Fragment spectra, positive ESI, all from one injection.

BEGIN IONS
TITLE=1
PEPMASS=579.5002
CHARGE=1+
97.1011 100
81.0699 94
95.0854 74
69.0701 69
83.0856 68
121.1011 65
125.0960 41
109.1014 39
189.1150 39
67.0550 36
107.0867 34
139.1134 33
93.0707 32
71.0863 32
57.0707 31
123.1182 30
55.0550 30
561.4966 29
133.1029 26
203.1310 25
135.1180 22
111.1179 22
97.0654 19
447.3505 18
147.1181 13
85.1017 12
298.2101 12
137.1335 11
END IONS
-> Tentative composition C36H67O5+. This ion alone may not settle the call. (p = 0.78). RT 356 s.

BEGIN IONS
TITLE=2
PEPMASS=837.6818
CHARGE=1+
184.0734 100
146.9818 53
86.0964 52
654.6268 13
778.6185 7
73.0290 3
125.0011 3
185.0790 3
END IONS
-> Assigned ions: 146.9818 C2H5NaO4P+, 86.0964 C5H12N+. Tentative composition C47H95N2NaO6P+. (p = 0.65). RT 363 s.

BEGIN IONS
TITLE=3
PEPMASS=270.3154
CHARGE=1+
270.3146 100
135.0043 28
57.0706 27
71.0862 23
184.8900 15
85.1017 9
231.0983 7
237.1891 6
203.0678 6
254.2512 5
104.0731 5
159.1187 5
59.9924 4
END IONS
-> The ion is C18H40N+. A better scan would help confirm this. RT 373 s.

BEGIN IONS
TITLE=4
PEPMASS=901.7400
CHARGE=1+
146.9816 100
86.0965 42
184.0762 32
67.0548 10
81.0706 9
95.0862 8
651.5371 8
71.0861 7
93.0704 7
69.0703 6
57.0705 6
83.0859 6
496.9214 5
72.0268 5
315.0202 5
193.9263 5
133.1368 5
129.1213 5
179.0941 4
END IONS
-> By mass alone: 95.0862 C7H11+, 93.0704 C7H9+, 86.0965 C5H12N+, 81.0706 C6H9+, 71.0861 C5H11+, 69.0703 C5H9+, 67.0548 C5H7+, 57.0705 C4H9+. No formula scored well. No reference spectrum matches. RT 384 s.

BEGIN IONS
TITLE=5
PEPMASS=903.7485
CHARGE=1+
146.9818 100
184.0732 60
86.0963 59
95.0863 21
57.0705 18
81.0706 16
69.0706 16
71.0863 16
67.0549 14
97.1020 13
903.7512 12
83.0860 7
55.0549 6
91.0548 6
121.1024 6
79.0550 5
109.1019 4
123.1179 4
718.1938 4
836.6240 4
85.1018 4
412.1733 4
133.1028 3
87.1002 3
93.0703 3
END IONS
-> By mass alone: 97.1020 C7H13+, 95.0863 C7H11+, 86.0963 C5H12N+, 81.0706 C6H9+, 71.0863 C5H11+, 69.0706 C5H9+, 67.0549 C5H7+, 57.0705 C4H9+. No formula scored well. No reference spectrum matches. RT 408 s.

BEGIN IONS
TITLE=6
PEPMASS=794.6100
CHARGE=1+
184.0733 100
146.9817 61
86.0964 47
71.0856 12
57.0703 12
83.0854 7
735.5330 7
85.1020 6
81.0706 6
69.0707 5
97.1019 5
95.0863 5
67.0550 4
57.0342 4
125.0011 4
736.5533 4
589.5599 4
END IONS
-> Likely formula C46H84NO7P ([M+H]+, ion C46H85NO7P+). Class: Glycerophospholipids. A better scan would help confirm this. (p = 0.79). RT 409 s.

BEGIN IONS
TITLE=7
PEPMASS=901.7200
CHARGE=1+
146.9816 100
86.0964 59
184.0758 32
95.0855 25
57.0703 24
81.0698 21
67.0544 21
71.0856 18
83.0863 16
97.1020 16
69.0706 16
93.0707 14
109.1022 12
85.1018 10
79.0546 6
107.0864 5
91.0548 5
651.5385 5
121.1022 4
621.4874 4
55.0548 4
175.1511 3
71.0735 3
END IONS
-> By mass alone: 97.1020 C7H13+, 95.0855 C7H11+, 86.0964 C5H12N+, 83.0863 C6H11+, 81.0698 C6H9+, 71.0856 C5H11+, 67.0544 C5H7+, 57.0703 C4H9+. No formula scored well. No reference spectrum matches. RT 410 s.

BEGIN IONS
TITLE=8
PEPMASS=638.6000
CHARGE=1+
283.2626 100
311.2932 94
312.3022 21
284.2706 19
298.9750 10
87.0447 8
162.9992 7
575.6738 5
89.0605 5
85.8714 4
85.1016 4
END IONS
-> By mass alone: 89.0605 C4H9O2+, 87.0447 C4H7O2+. Tentative formulas, best first: C40H81NO2P+, score 0.11. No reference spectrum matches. RT 430 s.

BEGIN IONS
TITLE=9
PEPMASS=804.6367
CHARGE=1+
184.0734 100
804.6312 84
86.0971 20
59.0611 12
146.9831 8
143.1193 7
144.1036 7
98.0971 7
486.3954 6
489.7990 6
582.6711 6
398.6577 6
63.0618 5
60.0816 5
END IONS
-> By mass alone: 98.0971 C6H12N+, 86.0971 C5H12N+, 59.0611 C2H7N2+. No formula scored well. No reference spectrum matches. RT 434 s.

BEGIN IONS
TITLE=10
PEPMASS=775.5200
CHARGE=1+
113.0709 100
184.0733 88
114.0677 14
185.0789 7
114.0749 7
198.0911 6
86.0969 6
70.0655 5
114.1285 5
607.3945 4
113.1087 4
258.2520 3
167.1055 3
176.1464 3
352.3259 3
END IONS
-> By mass alone: 113.0709 C5H9N2O+, 86.0969 C5H12N+, 70.0655 C4H8N+. No formula scored well. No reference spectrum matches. RT 437 s.

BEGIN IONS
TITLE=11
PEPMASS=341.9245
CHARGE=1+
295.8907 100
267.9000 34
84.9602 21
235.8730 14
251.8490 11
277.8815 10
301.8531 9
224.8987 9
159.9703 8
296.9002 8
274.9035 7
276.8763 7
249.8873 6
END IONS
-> Likely inorganic or metal-containing ion. (p = 0.80). RT 472 s.

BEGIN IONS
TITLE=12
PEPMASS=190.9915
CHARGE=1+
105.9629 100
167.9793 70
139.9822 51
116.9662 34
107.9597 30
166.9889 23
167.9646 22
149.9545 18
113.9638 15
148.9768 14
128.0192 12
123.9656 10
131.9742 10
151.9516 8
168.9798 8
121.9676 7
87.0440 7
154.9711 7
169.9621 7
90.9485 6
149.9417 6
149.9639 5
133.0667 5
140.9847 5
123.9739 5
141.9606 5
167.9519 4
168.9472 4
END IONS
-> Likely inorganic or metal-containing ion. (p = 0.80). RT 478 s.

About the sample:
Species: Homo sapiens
Instrument: Q Exactive
Preparation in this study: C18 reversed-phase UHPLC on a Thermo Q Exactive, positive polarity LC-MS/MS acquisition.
Material: blood plasma
Method: C18 RP-UHPLC, positive mode, Q Exactive
Data set: ONR HumanStudy
MassIVE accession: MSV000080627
